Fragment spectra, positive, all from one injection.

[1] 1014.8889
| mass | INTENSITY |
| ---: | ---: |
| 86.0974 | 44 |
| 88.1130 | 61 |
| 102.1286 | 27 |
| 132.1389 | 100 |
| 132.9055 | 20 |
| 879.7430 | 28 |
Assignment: Low-mass fragments fit 132.1389 C7H18NO+, 102.1286 C6H16N+, 88.1130 C5H14N+, 86.0974 C5H12N+. Possible markers: 86.0974 (leucine or isoleucine immonium). Observed at 991 s.

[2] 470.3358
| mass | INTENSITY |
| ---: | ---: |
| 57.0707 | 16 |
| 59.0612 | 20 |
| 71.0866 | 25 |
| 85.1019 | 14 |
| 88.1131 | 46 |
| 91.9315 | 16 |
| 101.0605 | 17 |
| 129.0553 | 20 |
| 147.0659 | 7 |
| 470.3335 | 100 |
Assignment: Low-mass fragments fit 88.1131 C5H14N+, 85.1019 C6H13+, 71.0866 C5H11+, 59.0612 C2H7N2+, 57.0707 C4H9+. Observed at 1090 s.

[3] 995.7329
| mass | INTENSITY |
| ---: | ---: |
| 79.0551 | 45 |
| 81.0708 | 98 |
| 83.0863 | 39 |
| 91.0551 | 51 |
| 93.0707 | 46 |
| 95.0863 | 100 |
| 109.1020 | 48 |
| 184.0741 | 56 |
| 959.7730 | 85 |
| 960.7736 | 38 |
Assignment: Low-mass fragments fit 109.1020 C8H13+, 95.0863 C7H11+, 93.0707 C7H9+, 91.0551 C7H7+, 83.0863 C6H11+, 81.0708 C6H9+, 79.0551 C6H7+. Possible markers: 91.0551 (benzyl or tropylium). Observed at 946 s.

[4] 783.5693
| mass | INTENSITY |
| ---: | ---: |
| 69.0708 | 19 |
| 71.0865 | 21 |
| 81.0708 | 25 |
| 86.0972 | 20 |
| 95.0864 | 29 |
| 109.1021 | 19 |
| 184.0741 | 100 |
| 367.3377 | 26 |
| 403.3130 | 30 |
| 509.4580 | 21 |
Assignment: Low-mass fragments fit 109.1021 C8H13+, 95.0864 C7H11+, 86.0972 C5H12N+, 81.0708 C6H9+, 71.0865 C5H11+, 69.0708 C5H9+. Observed at 975 s.

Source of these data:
Organism or sample type: Homo sapiens
Mass spectrometer: Q-Exactive
Study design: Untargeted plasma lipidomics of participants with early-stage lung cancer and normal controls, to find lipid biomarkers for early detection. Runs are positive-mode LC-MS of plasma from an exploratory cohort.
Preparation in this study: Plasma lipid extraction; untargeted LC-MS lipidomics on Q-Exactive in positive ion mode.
Material: plasma
Clinical group: normal control
Method: positive mode LC-MS, Q-Exactive
Title: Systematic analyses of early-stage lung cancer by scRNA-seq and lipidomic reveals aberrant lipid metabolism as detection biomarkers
